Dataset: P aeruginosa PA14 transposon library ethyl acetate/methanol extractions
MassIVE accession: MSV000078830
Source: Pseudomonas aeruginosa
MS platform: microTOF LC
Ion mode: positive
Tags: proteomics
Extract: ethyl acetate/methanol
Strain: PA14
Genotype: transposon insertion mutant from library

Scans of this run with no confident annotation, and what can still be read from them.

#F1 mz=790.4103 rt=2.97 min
moz:383.227 | int:1.000
moz:229.154 | int:0.443 | ion:C11H21N2O3+
moz:286.174 | int:0.260
moz:261.121 | int:0.229
moz:408.190 | int:0.135
moz:233.132 | int:0.133 | ion:C18H17+
moz:530.297 | int:0.123
moz:384.229 | int:0.118
moz:217.131 | int:0.112
moz:790.412 | int:0.110 | ion:C41H56N7O9+ (precursor)
moz:136.074 | int:0.091
moz:246.133 | int:0.072
moz:531.293 | int:0.069
moz:155.080 | int:0.068
moz:337.228 | int:0.065 | ion:C22H29N2O+
moz:390.192 | int:0.063
moz:230.164 | int:0.060
moz:399.207 | int:0.058
moz:627.352 | int:0.057
moz:409.189 | int:0.052
moz:245.131 | int:0.051
moz:506.248 | int:0.049
moz:365.210 | int:0.045
moz:287.174 | int:0.043
moz:120.082 | int:0.041 | ion:C8H10N+
moz:262.119 | int:0.039
moz:532.297 | int:0.039
moz:509.229 | int:0.037
Annotation?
[M+H]+ of C41H55N7O9; a weak lead is CCC(C)C(NC(=O)C1CCCN1C(=O)CNC(=O)C1CCCN1C(=O)C(Cc1ccccc1)NC(=O)C1CCCN1C(=O)C(N)Cc1ccc(O)cc1)C(=O)O or something close to it. Confidence 0.66.
Candidates for C41H55N7O9 [M+H]+, with the chance of each: CCC(C)C(NC(=O)C1CCCN1C(=O)CNC(=O)C1CCCN1C(=O)C(Cc1ccccc1)NC(=O)C1CCCN1C(=O)C(N)Cc1ccc(O)cc1)C(=O)O 66%; CC(C)CC(NC(=O)C1CCCN1C(=O)CNC(=O)C1CCCN1C(=O)C(Cc1ccccc1)NC(=O)C1CCCN1C(=O)C(N)Cc1ccc(O)cc1)C(=O)O (in silico) 3%; not listed 31%

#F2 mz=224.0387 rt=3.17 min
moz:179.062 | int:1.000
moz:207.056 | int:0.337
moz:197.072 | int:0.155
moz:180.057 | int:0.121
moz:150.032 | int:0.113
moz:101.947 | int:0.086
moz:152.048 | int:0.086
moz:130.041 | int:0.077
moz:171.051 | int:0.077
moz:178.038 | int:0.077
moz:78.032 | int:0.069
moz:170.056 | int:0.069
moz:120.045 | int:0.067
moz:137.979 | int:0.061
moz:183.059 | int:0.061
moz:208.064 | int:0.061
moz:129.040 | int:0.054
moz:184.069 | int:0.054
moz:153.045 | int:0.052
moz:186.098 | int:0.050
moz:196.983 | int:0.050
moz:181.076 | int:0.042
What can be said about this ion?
Best ion formula, uncertain: C10H10NO3S+. A better scan would help confirm this. Some main peaks are unassigned, so the spectrum may be mixed.

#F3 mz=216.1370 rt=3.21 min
moz:159.068 | int:1.000
moz:216.137 | int:0.844 | ion:C14H18NO+ (precursor)
moz:120.041 | int:0.209
moz:172.078 | int:0.188
moz:160.075 | int:0.145 | ion:C10H10NO+ (loss of C4H8)
moz:179.062 | int:0.061
moz:86.962 | int:0.055
moz:107.048 | int:0.053 | ion:C7H7O+ (loss of C7H11N)
moz:176.072 | int:0.053
moz:173.116 | int:0.044
moz:214.114 | int:0.044
moz:130.070 | int:0.038
moz:158.078 | int:0.036
moz:193.075 | int:0.036
Best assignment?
[M+H]+ of C14H17NO; a weak lead is 4-pentyl-1H-quinolin-2-one, CCCCCc1cc(=O)[nH]c2ccccc12 or something close to it. A better scan would help confirm this. Confidence 0.51.

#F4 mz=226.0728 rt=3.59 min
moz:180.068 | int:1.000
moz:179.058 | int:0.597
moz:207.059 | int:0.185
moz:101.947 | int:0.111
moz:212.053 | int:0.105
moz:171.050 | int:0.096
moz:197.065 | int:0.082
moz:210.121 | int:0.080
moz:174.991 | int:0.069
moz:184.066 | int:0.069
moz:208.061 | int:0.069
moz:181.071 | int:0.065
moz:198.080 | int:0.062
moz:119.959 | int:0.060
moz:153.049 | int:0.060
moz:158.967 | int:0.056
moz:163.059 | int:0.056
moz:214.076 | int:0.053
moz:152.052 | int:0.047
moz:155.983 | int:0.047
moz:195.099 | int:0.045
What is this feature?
Reads as calcium adduct ion (CaC6H18O6+). A better scan would help confirm this. Confidence 0.70.

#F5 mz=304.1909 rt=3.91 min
moz:286.179 | int:1.000 | ion:C18H24NO2+ (loss of H2O)
moz:287.184 | int:0.300
moz:159.066 | int:0.252
moz:304.189 | int:0.135
moz:198.092 | int:0.117
moz:176.067 | int:0.077
moz:183.066 | int:0.076
moz:184.076 | int:0.072
moz:186.062 | int:0.065
moz:175.066 | int:0.064
moz:240.138 | int:0.064 | ion:C16H18NO+ (loss of C2H8O2)
moz:212.106 | int:0.059
moz:130.064 | int:0.051 | ion:C9H8N+ (loss of C9H18O3)
moz:172.066 | int:0.049
moz:144.043 | int:0.044 | ion:C9H6NO+ (loss of C9H20O2)
moz:158.065 | int:0.043
moz:214.123 | int:0.037
moz:188.065 | int:0.036
moz:174.062 | int:0.036
moz:103.057 | int:0.032
moz:222.885 | int:0.032
moz:196.085 | int:0.028
moz:218.115 | int:0.027
moz:151.017 | int:0.027
moz:171.051 | int:0.026
moz:216.133 | int:0.026
moz:211.093 | int:0.024
moz:189.075 | int:0.024
Annotation?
Best ion formula, uncertain: C18H26NO3+. Confidence 0.61.

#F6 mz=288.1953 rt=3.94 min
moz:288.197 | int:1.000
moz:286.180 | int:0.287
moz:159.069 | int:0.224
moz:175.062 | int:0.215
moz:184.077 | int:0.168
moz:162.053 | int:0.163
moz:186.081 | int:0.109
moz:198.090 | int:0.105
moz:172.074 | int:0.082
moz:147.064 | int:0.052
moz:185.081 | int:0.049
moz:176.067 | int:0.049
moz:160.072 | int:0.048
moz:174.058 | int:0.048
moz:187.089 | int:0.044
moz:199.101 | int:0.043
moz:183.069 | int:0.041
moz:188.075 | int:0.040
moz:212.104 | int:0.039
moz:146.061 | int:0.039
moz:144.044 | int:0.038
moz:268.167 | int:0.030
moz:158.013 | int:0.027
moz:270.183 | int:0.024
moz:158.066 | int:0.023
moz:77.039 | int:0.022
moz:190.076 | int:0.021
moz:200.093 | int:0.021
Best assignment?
Ion formula C18H26NO2+; adduct and structure open.

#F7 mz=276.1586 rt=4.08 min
moz:175.062 | int:1.000
moz:274.182 | int:0.637
moz:159.068 | int:0.340
moz:176.067 | int:0.230
moz:202.085 | int:0.217 | ion:C12H12NO2+ (loss of C4H10O)
moz:188.071 | int:0.202 | ion:C11H10NO2+ (loss of C5H12O)
moz:146.059 | int:0.136 | ion:C9H8NO+ (loss of C7H14O2)
moz:186.090 | int:0.129 | ion:C12H12NO+ (loss of C4H10O2)
moz:147.070 | int:0.126
moz:162.055 | int:0.115 | ion:C9H8NO2+ (loss of C7H14O)
moz:174.065 | int:0.102
moz:273.209 | int:0.102
moz:189.078 | int:0.083
moz:130.069 | int:0.076
moz:132.046 | int:0.072
moz:104.049 | int:0.066 | ion:C7H6N+ (loss of C9H16O3)
moz:172.076 | int:0.066 | ion:C11H10NO+ (loss of C5H12O2)
moz:148.071 | int:0.056
moz:173.082 | int:0.055
moz:161.070 | int:0.053
moz:163.052 | int:0.053
moz:178.053 | int:0.053
moz:160.044 | int:0.050
moz:198.929 | int:0.050
moz:216.105 | int:0.041
moz:230.111 | int:0.039
moz:158.091 | int:0.037
moz:258.142 | int:0.036
Best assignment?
C16H22NO3+; most likely C16H21NO3 as [M+H]+. No structure assigned. Confidence 0.85.
Candidates, with the chance of each: 2-heptyl-1,3-dihydroxyquinolin-4-one, CCCCCCCc1c(O)c(=O)c2ccccc2n1O as [M+H]+ 14%; 1-hydroxy-2-(7-hydroxyheptyl)quinolin-1-ium-4-ol, OCCCCCCCc1cc(O)c2ccccc2[n+]1O as [M+H]+ 11%; 3-hydroxy-2-(7-hydroxyheptyl)-1H-quinolin-4-one, OCCCCCCCc1nc2ccccc2c(O)c1O as [M+H]+ (in silico) 11%; not listed 64%

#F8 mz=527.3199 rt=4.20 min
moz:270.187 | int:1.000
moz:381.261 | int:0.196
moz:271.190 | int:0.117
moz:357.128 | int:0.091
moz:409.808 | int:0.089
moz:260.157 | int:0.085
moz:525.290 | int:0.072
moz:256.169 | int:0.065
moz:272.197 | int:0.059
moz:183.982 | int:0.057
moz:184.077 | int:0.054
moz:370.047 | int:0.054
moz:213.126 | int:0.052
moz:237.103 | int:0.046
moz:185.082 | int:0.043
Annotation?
Best ion formula, uncertain: C26H48NaO9+. Some main peaks are unassigned, so the spectrum may be mixed.

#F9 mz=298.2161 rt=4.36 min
moz:298.217 | int:1.000 | ion:C20H28NO+ (precursor)
moz:159.067 | int:0.514
moz:172.076 | int:0.484 | ion:C11H10NO+ (loss of C9H18)
moz:173.082 | int:0.172
moz:160.071 | int:0.111
moz:296.199 | int:0.099
moz:158.060 | int:0.087 | ion:C10H8NO+ (loss of C10H20)
moz:184.077 | int:0.080 | ion:C12H10NO+ (loss of C8H18)
moz:198.091 | int:0.063 | ion:C13H12NO+ (loss of C7H16)
moz:210.089 | int:0.060
moz:145.055 | int:0.042
moz:186.090 | int:0.042 | ion:C12H12NO+ (loss of C8H16)
moz:200.107 | int:0.037 | ion:C13H14NO+ (loss of C7H14)
moz:199.103 | int:0.033
moz:196.076 | int:0.032
moz:130.070 | int:0.027
moz:174.090 | int:0.021 | ion:C11H12NO+ (loss of C9H16)
moz:185.076 | int:0.020
moz:197.090 | int:0.019
moz:143.003 | int:0.017
moz:177.040 | int:0.016
moz:296.337 | int:0.016
moz:73.064 | int:0.016
moz:162.057 | int:0.016
moz:120.052 | int:0.015
moz:166.998 | int:0.015
moz:226.109 | int:0.015
moz:81.068 | int:0.014
What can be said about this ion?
[M+H]+ of C20H27NO; a weak lead is CCCCCCCCC=CCc1cc(=O)c2ccccc2[nH]1 or something close to it. Class: Quinolines and derivatives. Confidence 0.51.
Candidates for C20H27NO [M+H]+, with the chance of each: CCCCCCCCC=CCc1cc(=O)c2ccccc2[nH]1 51%; 2-[(E)-dec-1-enyl]-1-methylquinolin-4-one, CCCCCCCCC=Cc1cc(=O)c2ccccc2n1C 6%; 2-octyl-1-prop-1-enylquinolin-4-one, CC=Cn1c(CCCCCCCC)cc(=O)c2ccccc21 4%; not listed 39%

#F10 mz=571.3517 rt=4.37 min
moz:286.182 | int:1.000 | ion:C18H24NO2+
moz:288.198 | int:0.635 | ion:C18H26NO2+
moz:298.216 | int:0.318 | ion:C20H28NO+
moz:287.175 | int:0.215 | ion:C17H23N2O2+
moz:273.210 | int:0.130
moz:272.199 | int:0.119 | ion:C18H26NO+
moz:270.184 | int:0.112 | ion:C18H24NO+
moz:437.179 | int:0.107
moz:218.030 | int:0.105
moz:368.883 | int:0.094
moz:284.201 | int:0.089 | ion:C19H26NO+
moz:289.199 | int:0.081
moz:299.218 | int:0.078
moz:302.214 | int:0.076 | ion:C19H28NO2+
moz:438.188 | int:0.074
moz:173.955 | int:0.072
moz:285.207 | int:0.069 | ion:C16H29O4+
moz:314.198 | int:0.069
moz:198.093 | int:0.056 | ion:C13H12NO+
moz:172.077 | int:0.043 | ion:C11H10NO+
moz:244.172 | int:0.043 | ion:C16H22NO+
moz:465.244 | int:0.043
Annotation?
Best ion formula, uncertain: C36H47N2O4+. This ion alone may not settle the call. Confidence 0.59.

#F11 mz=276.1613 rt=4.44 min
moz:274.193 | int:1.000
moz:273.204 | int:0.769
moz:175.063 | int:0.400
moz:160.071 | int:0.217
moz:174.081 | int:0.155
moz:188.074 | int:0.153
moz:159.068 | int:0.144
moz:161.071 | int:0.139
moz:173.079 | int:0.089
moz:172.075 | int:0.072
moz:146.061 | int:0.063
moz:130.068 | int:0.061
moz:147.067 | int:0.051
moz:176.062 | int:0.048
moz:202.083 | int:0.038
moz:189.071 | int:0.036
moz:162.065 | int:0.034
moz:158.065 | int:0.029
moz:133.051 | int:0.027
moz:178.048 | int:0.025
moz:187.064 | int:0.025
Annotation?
Best ion formula, uncertain: C16H22NO3+. Some main peaks are unassigned, so the spectrum may be mixed.

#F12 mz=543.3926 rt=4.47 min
moz:272.202 | int:1.000 | ion:C18H26NO+
moz:273.205 | int:0.208
moz:270.185 | int:0.122 | ion:C18H24NO+
moz:271.188 | int:0.028
What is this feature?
Best ion formula, uncertain: C36H51N2O2+. Confidence 0.82.

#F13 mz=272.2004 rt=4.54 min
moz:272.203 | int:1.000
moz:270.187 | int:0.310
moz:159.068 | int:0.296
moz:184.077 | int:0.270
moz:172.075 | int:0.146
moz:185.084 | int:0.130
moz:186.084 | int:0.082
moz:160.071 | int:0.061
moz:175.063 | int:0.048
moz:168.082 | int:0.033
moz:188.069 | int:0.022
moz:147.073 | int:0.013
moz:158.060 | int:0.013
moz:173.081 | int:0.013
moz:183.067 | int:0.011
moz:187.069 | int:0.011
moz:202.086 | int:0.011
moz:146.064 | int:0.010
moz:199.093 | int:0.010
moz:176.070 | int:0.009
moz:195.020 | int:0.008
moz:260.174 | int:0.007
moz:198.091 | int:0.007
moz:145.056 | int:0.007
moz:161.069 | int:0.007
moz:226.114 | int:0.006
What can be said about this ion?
Ion formula C18H26NO+; adduct and structure open.

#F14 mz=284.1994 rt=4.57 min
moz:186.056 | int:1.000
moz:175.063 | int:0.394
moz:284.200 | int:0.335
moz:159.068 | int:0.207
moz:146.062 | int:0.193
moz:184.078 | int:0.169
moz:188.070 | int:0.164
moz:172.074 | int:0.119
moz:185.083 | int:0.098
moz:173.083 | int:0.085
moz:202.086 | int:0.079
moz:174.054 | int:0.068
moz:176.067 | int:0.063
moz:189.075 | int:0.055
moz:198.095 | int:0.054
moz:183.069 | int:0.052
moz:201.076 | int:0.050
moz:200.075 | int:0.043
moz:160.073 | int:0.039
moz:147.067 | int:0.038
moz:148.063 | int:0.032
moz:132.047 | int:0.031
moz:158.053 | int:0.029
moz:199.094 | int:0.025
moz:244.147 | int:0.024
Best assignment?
Reads as calcium adduct ion (CaC13H30N3O+). Confidence 0.91.

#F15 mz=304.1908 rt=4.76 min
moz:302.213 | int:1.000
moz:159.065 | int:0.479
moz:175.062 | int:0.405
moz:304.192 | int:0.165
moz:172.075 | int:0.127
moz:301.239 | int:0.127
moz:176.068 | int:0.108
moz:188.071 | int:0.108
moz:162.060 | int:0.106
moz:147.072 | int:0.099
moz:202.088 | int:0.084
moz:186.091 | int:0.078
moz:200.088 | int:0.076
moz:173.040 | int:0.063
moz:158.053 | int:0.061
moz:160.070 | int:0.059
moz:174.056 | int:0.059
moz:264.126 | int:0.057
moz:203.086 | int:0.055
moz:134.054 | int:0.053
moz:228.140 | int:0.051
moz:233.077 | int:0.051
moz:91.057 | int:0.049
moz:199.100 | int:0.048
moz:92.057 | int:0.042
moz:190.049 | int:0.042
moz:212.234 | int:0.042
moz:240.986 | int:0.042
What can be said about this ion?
Ion formula C18H26NO3+; adduct and structure open. Some main peaks are unassigned, so the spectrum may be mixed.

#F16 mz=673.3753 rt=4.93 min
moz:673.379 | int:1.000 | ion:C32H58NaO13+ (precursor)
moz:381.262 | int:0.534
moz:315.104 | int:0.523
moz:527.317 | int:0.244 | ion:C26H48NaO9+ (loss of C6H10O4)
moz:503.246 | int:0.198
moz:333.118 | int:0.118
moz:382.266 | int:0.101
moz:245.030 | int:0.097 | ion:C9H9O8+
moz:316.113 | int:0.089
moz:504.246 | int:0.084
moz:211.135 | int:0.081 | ion:C12H19O3+
moz:528.328 | int:0.078
moz:383.261 | int:0.069 | ion:C18H39O8+
moz:287.113 | int:0.069
moz:129.057 | int:0.062
moz:263.050 | int:0.061
moz:537.230 | int:0.061
moz:185.014 | int:0.054
moz:85.026 | int:0.050 | ion:C2H6NaO2+
moz:177.004 | int:0.049 | ion:C5H5O7+
moz:357.181 | int:0.047
moz:561.301 | int:0.046
moz:358.188 | int:0.041
moz:409.169 | int:0.040
moz:288.208 | int:0.039
moz:169.042 | int:0.037
moz:203.022 | int:0.035
moz:305.128 | int:0.035
What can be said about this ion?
[M+Na]+ of C32H58O13; a weak lead is Rha-Rha-C10-C10, CCCCCCCC(CC(=O)O)OC(=O)CC(CCCCCCC)OC1OC(C)C(O)C(O)C1OC1OC(C)C(O)C(O)C1O or something close to it. Confidence 0.63.
Candidates for C32H58O13 [M+Na]+, with the chance of each: Rha-Rha-C10-C10, CCCCCCCC(CC(=O)O)OC(=O)CC(CCCCCCC)OC1OC(C)C(O)C(O)C1OC1OC(C)C(O)C(O)C1O 63%; CCCCCCCC(CC(=O)O)OC(=O)CC(CCCCCCC)OC1OC(C)C(O)C(OC2OC(C)C(O)C(O)C2O)C1O 6%; CCCCCCCC(CC(=O)O)OC(=O)CC(CCCCCCC)OC1(OC2OC(C)C(O)C(O)C2O)COC(C)C(O)C1O 5%; CCCCCC(C)C(CC(=O)O)OC(=O)CC(OC1OC(C)C(O)C(O)C1OC1OC(C)C(O)C(O)C1O)C(C)CCCCC 4%; not listed 22%

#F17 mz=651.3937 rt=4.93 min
moz:171.138 | int:1.000 | ion:C10H19O2+
moz:153.127 | int:0.948 | ion:C10H17O+
moz:135.116 | int:0.251 | ion:C10H15+
moz:189.147 | int:0.205 | ion:C10H21O3+
moz:129.057 | int:0.118
moz:172.140 | int:0.097
moz:153.054 | int:0.083 | ion:C8H9O3+
moz:154.131 | int:0.081
moz:97.063 | int:0.074 | ion:C6H9O+
moz:239.095 | int:0.073
moz:111.045 | int:0.070 | ion:C6H7O2+
moz:293.124 | int:0.065 | ion:C12H21O8+
moz:201.077 | int:0.064 | ion:C9H13O5+
moz:257.103 | int:0.049 | ion:C12H17O6+
moz:136.121 | int:0.043
moz:109.102 | int:0.039
moz:275.113 | int:0.033
moz:147.067 | int:0.033
moz:111.116 | int:0.032
moz:171.061 | int:0.032
moz:213.077 | int:0.029
moz:190.151 | int:0.026
moz:95.084 | int:0.025
moz:107.086 | int:0.025
moz:101.056 | int:0.024
moz:193.084 | int:0.024
moz:85.026 | int:0.023
moz:221.078 | int:0.021
What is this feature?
[M+H]+ of C32H58O13; a weak lead is Rha-Rha-C10-C10, CCCCCCCC(CC(=O)O)OC(=O)CC(CCCCCCC)OC1OC(C)C(O)C(O)C1OC1OC(C)C(O)C(O)C1O or something close to it. Class: Fatty Acyls. Confidence 0.62.
Candidates for C32H58O13 [M+H]+, with the chance of each: Rha-Rha-C10-C10, CCCCCCCC(CC(=O)O)OC(=O)CC(CCCCCCC)OC1OC(C)C(O)C(O)C1OC1OC(C)C(O)C(O)C1O 62%; CCCCCCCC(CC(=O)O)OC(=O)CC(CCCCCCC)OC1OC(C)C(O)C(OC2OC(C)C(O)C(O)C2O)C1O 12%; not listed 26%

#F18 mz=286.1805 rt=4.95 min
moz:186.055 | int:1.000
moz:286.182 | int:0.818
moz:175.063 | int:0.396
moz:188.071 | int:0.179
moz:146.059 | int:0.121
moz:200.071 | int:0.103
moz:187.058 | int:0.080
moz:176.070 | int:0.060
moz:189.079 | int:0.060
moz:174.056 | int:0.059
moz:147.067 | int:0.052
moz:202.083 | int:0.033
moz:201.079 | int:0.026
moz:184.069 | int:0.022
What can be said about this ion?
Reads as calcium adduct ion (CaC15H29NNa+). Confidence 0.79.

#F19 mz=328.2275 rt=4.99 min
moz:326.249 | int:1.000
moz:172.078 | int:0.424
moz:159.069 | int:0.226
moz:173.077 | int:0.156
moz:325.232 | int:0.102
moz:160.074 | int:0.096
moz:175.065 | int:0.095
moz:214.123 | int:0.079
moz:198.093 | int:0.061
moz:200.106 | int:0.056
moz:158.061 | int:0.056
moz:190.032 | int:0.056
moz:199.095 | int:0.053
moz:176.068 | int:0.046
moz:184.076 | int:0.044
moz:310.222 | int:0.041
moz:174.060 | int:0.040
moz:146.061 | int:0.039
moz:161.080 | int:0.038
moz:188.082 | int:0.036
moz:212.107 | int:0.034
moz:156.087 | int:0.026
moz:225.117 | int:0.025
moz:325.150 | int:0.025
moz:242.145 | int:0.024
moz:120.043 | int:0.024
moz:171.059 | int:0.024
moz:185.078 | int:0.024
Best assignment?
C21H30NO2+; most likely C21H29NO2 as [M+H]+. No structure assigned. Some main peaks are unassigned, so the spectrum may be mixed.
